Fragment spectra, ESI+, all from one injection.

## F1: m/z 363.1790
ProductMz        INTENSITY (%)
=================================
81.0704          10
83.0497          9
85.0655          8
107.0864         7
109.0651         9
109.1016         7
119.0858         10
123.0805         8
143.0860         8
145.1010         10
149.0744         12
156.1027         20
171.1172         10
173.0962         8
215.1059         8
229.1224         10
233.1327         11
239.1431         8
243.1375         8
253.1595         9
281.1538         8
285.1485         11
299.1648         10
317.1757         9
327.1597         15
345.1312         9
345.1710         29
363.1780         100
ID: Losses from the precursor: 2 H2O to 327.1597, CH2O2 to 317.1757, CH2O2 + H2O to 299.1648. Fragments with one fitting formula: 171.1172 C13H15+, 156.1027 C8H14NO2+, 143.0860 C11H11+, 123.0805 C8H11O+, 119.0858 C9H11+, 109.1016 C8H13+, 109.0651 C7H9O+, 83.0497 C5H7O+, 81.0704 C6H9+. Observed at 374 s.

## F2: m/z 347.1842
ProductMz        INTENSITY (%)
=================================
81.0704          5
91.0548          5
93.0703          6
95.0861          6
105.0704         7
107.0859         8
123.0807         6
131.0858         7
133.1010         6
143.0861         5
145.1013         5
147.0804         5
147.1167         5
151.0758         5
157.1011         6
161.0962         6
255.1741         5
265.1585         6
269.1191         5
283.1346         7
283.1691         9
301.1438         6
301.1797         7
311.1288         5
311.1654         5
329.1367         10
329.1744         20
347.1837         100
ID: Losses from the precursor: H2O to 329.1744, CH2O2 to 301.1797, C2H6O to 301.1438, CH2O2 + H2O to 283.1691. Fragments with one fitting formula: 157.1011 C12H13+, 151.0758 C9H11O2+, 147.1167 C11H15+, 147.0804 C10H11O+, 143.0861 C11H11+, 131.0858 C10H11+, 123.0807 C8H11O+, 107.0859 C8H11+, 105.0704 C8H9+, 95.0861 C7H11+, 93.0703 C7H9+, 91.0548 C7H7+, 81.0704 C6H9+. Observed at 380 s.

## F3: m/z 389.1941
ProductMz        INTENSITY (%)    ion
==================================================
91.0545          3                C7H7+
93.0702          5                C7H9+
119.0862         4                C9H11+
121.1017         4
131.0854         4                C10H11+
135.0809         4                C9H11O+
145.1017         4
147.0804         5                C10H11O+
151.0751         5                C9H11O2+
157.1012         3                C12H13+
159.1168         4                C12H15+
161.0966         3                C11H13O+
171.1161         3                C13H15+
185.1344         4
197.1330         4                C15H17+
203.1065         4                C13H15O2+
209.1324         4                C16H17+
215.1422         3
251.1414         4
315.1558         3
325.1427         4
325.1790         5
327.1563         4
343.1552         7                C20H23O5+
353.1748         7                C22H25O4+
371.1477         10
371.1878         15
389.1942         100              C22H29O6+ precursor
ID: Ion formula probably C22H29O6+. This scan alone may not settle the call. Confidence 0.83. Observed at 362 s.
Possible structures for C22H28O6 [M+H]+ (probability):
Quassin, COC1=CC(C)C2CC3OC(=O)CC4C(C)=C(OC)C(=O)C(C2(C)C1=O)C34C: 0.10
COC1=CC(C)C2CC3OC(=O)C=C4C(C)C5OCOC5C(C43C)C2(C)C1=O: 0.04
not listed: 0.86

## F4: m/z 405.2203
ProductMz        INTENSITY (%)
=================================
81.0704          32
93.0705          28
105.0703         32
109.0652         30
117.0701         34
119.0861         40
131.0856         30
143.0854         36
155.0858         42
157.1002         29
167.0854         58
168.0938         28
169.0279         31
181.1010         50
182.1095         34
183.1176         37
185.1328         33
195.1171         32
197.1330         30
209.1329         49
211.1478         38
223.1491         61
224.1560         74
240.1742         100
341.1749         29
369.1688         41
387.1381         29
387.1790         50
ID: Fragments with one fitting formula: 155.0858 C12H11+, 143.0854 C11H11+, 131.0856 C10H11+, 119.0861 C9H11+, 117.0701 C9H9+, 109.0652 C7H9O+, 105.0703 C8H9+, 93.0705 C7H9+, 81.0704 C6H9+. Observed at 371 s.

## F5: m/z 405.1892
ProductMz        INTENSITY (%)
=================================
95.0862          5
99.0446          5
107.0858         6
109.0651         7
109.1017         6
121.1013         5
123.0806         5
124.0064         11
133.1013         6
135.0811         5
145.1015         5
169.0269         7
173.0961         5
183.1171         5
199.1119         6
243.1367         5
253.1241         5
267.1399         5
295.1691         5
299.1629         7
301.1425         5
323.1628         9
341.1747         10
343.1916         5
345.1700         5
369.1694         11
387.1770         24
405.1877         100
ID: Losses from the precursor: 2 H2O to 369.1694, C2H4O2 to 345.1700, CH2O2 + H2O to 341.1747, C6H10O5 to 243.1367. Fragments with one fitting formula: 135.0811 C9H11O+, 123.0806 C8H11O+, 109.1017 C8H13+, 109.0651 C7H9O+, 107.0858 C8H11+, 99.0446 C5H7O2+. Observed at 374 s.

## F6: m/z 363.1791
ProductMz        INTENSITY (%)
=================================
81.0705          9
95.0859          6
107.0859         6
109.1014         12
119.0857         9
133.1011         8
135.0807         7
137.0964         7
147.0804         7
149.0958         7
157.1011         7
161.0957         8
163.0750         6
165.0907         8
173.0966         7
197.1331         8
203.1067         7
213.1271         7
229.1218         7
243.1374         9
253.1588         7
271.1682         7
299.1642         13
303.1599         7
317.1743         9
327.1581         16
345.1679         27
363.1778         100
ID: Losses from the precursor: 2 H2O to 327.1581, CH2O2 to 317.1743, C2H4O2 to 303.1599, CH2O2 + H2O to 299.1642. Fragments with one fitting formula: 157.1011 C12H13+, 149.0958 C10H13O+, 137.0964 C9H13O+, 135.0807 C9H11O+, 119.0857 C9H11+, 109.1014 C8H13+, 107.0859 C8H11+, 95.0859 C7H11+, 81.0705 C6H9+. Observed at 380 s.

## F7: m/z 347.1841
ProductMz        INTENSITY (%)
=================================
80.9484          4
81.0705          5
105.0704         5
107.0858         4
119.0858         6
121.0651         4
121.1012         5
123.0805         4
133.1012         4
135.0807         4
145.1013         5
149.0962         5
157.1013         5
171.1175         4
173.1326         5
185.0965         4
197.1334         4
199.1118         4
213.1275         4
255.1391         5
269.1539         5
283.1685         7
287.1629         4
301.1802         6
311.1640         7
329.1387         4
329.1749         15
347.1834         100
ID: Losses from the precursor: H2O to 329.1749, 2 H2O to 311.1640, CH2O2 to 301.1802, CH2O2 + H2O to 283.1685. Fragments with one fitting formula: 173.1326 C13H17+, 171.1175 C13H15+, 157.1013 C12H13+, 149.0962 C10H13O+, 135.0807 C9H11O+, 123.0805 C8H11O+, 121.0651 C8H9O+, 119.0858 C9H11+, 107.0858 C8H11+, 105.0704 C8H9+, 81.0705 C6H9+. Observed at 386 s.

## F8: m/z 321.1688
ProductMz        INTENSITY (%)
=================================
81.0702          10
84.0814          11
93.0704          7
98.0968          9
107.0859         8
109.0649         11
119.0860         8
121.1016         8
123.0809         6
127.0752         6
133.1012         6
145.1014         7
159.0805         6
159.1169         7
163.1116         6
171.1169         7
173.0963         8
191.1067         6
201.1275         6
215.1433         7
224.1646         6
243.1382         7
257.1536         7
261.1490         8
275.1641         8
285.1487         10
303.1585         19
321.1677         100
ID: Losses from the precursor: H2O to 303.1585, 2 H2O to 285.1487, CH2O2 to 275.1641, C2H4O2 to 261.1490. Fragments with one fitting formula: 171.1169 C13H15+, 163.1116 C11H15O+, 159.1169 C12H15+, 127.0752 C7H11O2+, 123.0809 C8H11O+, 119.0860 C9H11+, 109.0649 C7H9O+, 107.0859 C8H11+, 98.0968 C6H12N+, 93.0704 C7H9+, 84.0814 C5H10N+, 81.0702 C6H9+. Observed at 373 s.

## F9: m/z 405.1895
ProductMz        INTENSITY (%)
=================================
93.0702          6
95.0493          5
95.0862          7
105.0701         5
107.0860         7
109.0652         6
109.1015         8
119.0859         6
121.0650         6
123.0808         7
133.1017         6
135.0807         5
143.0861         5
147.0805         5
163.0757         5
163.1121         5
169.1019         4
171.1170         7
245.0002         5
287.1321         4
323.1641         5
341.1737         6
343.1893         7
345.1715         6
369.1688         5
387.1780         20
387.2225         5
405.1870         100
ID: Losses from the precursor: 2 H2O to 369.1688, CH2O2 + H2O to 341.1737. Fragments with one fitting formula: 171.1170 C13H15+, 169.1019 C13H13+, 163.1121 C11H15O+, 143.0861 C11H11+, 135.0807 C9H11O+, 123.0808 C8H11O+, 121.0650 C8H9O+, 119.0859 C9H11+, 109.1015 C8H13+, 109.0652 C7H9O+, 107.0860 C8H11+, 105.0701 C8H9+, 95.0493 C6H7O+, 93.0702 C7H9+. Observed at 386 s.

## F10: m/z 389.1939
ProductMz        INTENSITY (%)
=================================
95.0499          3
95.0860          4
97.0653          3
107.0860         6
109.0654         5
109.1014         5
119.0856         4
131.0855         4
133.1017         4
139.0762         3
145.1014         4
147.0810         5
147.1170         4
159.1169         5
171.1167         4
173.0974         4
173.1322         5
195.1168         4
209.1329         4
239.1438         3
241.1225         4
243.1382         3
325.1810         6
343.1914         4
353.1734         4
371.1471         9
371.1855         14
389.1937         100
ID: Losses from the precursor: H2O to 371.1855, 2 H2O to 353.1734. Fragments with one fitting formula: 173.1322 C13H17+, 171.1167 C13H15+, 159.1169 C12H15+, 147.1170 C11H15+, 131.0855 C10H11+, 119.0856 C9H11+, 109.1014 C8H13+, 109.0654 C7H9O+, 107.0860 C8H11+, 97.0653 C6H9O+, 95.0860 C7H11+. Observed at 388 s.

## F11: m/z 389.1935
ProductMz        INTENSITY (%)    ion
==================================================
81.0706          3                C6H9+
93.0703          4                C7H9+
109.0653         4                C7H9O+
109.1012         5                C8H13+
121.1014         4
123.0803         3                C8H11O+
137.0574         10               C6H10NaO2+
145.1005         4
157.1006         3                C12H13+
165.0912         3                C10H13O2+
185.0948         3                C11H14NaO+
203.1063         4                C13H15O2+
209.1324         4                C16H17+
231.1015         4                C14H15O3+
237.1265         3
255.1363         3                C15H20NaO2+
325.1788         6                C19H26NaO3+
327.1580         6                C18H24NaO4+
343.1537         4
343.1913         4
345.1665         3
345.2032         6                C19H30NaO4+
353.1360         3
353.1735         5
353.2119         3
371.1463         8
371.1877         16
389.1940         100              C20H30NaO6+ precursor
ID: Ion formula probably C20H30NaO6+. Confidence 0.57. Observed at 376 s.

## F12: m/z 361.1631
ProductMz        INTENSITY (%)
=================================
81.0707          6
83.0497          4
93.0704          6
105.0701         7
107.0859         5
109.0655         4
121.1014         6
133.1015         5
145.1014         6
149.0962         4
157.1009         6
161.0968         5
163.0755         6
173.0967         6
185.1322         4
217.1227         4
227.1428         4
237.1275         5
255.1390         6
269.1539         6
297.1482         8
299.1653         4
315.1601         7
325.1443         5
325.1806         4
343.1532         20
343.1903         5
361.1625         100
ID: Candidate ion formulas, none certain: C12H29N2O8S+ (score 0.14, explains 71%). Losses from the precursor: H2O to 343.1532, CH2O2 + H2O to 297.1482, C6H8O6 to 185.1322. Fragments with one fitting formula: 149.0962 C10H13O+, 107.0859 C8H11+, 105.0701 C8H9+, 93.0704 C7H9+, 83.0497 C5H7O+. Observed at 362 s.

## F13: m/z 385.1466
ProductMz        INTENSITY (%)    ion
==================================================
95.0489          2                C6H7O+
95.0857          1
107.0858         1
109.0651         1
119.0852         1
123.0799         2                C8H11O+
125.0588         1
127.0361         3                C4H8NaO3+
133.1007         1
145.1015         1
157.1004         2
171.1161         1
175.1125         1
187.1114         1
191.1052         1
195.0628         27               C8H12NaO4+
213.0732         37               C8H14NaO5+
215.0702         1
218.1262         1
281.0992         37               C12H18NaO6+
281.1301         2
299.0777         2
299.1101         35               C12H20NaO7+
350.1665         2
367.1524         2
367.2770         2
368.1797         2
385.1456         100              C16H26NaO9+ precursor
ID: Likely CC(O)CC(=O)OC(C)CC(=O)OC(C)CC(=O)OC(C)CC(=O)O (C16H26O9, [M+Na]+). Likely class: Carboxylic acids and derivatives. Confidence 0.77. Observed at 367 s.
Possible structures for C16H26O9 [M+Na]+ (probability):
CC(O)CC(=O)OC(C)CC(=O)OC(C)CC(=O)OC(C)CC(=O)O: 0.77
not listed: 0.23

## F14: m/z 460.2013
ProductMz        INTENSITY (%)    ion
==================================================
79.0548          8                C6H7+
81.0704          4                C6H9+
91.0546          8                C7H7+
93.0704          7                C7H9+
95.0859          7                C7H11+
105.0703         5                C8H9+
107.0858         5                C8H11+
110.0603         7                C6H8NO+
117.0700         4                C9H9+
119.0858         15               C9H11+
121.1016         3
128.0709         6                C6H10NO2+
129.0697         5                C10H9+
131.0856         7                C10H11+
133.1012         3
136.0754         5                C8H10NO+
136.1120         4
145.1011         7
154.0863         11               C8H12NO2+
157.1010         5                C12H13+
173.1326         7                C13H17+
236.1642         13               C14H22NO2+
370.2382         14
388.2032         6
406.2141         28               C23H33ClNO3+
424.2236         4
442.1907         100              C23H34Cl2NO3+
460.2000         36               C23H36Cl2NO4+ precursor
ID: Ion formula probably C23H36Cl2NO4+. Confidence 0.59. Observed at 373 s.

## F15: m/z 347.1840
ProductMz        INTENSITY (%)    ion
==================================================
81.0707          8                C6H9+
83.0496          6                C5H7O+
93.0704          7                C7H9+
107.0860         6                C8H11+
109.0654         6                C7H9O+
123.0806         6                C8H11O+
133.1011         6
145.1017         8
147.0807         7                C10H11O+
149.0964         6                C10H13O+
159.1174         6                C12H15+
161.0964         6                C11H13O+
178.0502         6
185.0965         6                C13H13O+
213.1268         6                C15H17O+
227.1071         6                C15H15O2+
237.1279         6                C17H17O+
255.1388         7                C17H19O2+
269.1534         6                C18H21O2+
283.1354         6
283.1706         9                C19H23O2+
287.1650         7                C18H23O3+
301.1445         6                C18H21O4+
301.1804         10               C19H25O3+
311.1646         7                C20H23O3+
329.1371         11
329.1748         21               C20H25O4+
347.1841         100              C20H27O5+ precursor
ID: Ion formula probably C20H27O5+. Confidence 0.83. Observed at 375 s.

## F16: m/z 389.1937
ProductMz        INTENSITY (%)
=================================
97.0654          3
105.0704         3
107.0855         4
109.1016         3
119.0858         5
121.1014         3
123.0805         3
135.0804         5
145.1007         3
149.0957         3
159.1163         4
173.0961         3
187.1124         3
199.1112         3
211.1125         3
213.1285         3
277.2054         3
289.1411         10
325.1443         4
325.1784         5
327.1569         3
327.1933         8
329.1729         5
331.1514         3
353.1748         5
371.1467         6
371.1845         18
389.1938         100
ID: Candidate ion formulas, none certain: C15H34O9P+ (score 0.20, explains 68%). Losses from the precursor: H2O to 371.1845, 2 H2O to 353.1748, C2H4O2 to 329.1729, CH2O2 + H2O to 325.1784. Fragments with one fitting formula: 135.0804 C9H11O+, 123.0805 C8H11O+, 119.0858 C9H11+, 109.1016 C8H13+, 107.0855 C8H11+, 105.0704 C8H9+, 97.0654 C6H9O+. Observed at 368 s.

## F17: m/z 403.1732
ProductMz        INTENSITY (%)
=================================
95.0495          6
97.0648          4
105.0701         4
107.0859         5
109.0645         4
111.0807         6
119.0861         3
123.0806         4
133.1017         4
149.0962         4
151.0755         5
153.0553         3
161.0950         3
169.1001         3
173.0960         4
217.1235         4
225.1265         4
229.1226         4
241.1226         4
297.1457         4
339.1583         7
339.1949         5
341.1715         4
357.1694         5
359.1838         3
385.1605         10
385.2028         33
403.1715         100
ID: Losses from the precursor: CO2 to 359.1838, CH2O2 to 357.1694, CH2O2 + H2O to 339.1583, C6H10O5 to 241.1226. Fragments with one fitting formula: 173.0960 C12H13O+, 153.0553 C8H9O3+, 149.0962 C10H13O+, 123.0806 C8H11O+, 119.0861 C9H11+, 111.0807 C7H11O+, 109.0645 C7H9O+, 107.0859 C8H11+, 105.0701 C8H9+, 97.0648 C6H9O+, 95.0495 C6H7O+. Observed at 366 s.

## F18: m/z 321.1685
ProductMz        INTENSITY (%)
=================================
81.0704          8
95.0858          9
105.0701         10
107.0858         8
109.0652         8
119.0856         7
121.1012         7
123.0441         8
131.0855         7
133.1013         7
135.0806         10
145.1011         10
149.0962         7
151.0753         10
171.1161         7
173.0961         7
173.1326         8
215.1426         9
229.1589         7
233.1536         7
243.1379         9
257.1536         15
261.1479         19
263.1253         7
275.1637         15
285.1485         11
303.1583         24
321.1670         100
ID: Losses from the precursor: H2O to 303.1583, CH2O2 to 275.1637, C2H4O2 to 261.1479, CH2O2 + H2O to 257.1536. Fragments with one fitting formula: 173.1326 C13H17+, 149.0962 C10H13O+, 135.0806 C9H11O+, 131.0855 C10H11+, 123.0441 C7H7O2+, 119.0856 C9H11+, 109.0652 C7H9O+, 107.0858 C8H11+, 105.0701 C8H9+, 95.0858 C7H11+, 81.0704 C6H9+. Observed at 385 s.

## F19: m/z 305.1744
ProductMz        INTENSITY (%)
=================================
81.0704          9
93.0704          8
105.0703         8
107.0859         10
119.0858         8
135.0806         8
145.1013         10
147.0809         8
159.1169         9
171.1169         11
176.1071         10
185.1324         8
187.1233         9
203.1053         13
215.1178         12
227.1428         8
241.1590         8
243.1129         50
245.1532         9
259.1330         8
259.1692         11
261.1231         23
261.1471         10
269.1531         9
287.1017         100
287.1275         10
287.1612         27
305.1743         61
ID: The ion is C18H25O4+. This scan alone may not settle the call. Observed at 363 s.

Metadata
Source given for the study: environmental samples
Instrument: Q Exactive
Preparation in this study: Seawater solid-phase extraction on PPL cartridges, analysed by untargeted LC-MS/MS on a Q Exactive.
Extract: PPL solid-phase extraction
Material: coastal sea water DOM
Project: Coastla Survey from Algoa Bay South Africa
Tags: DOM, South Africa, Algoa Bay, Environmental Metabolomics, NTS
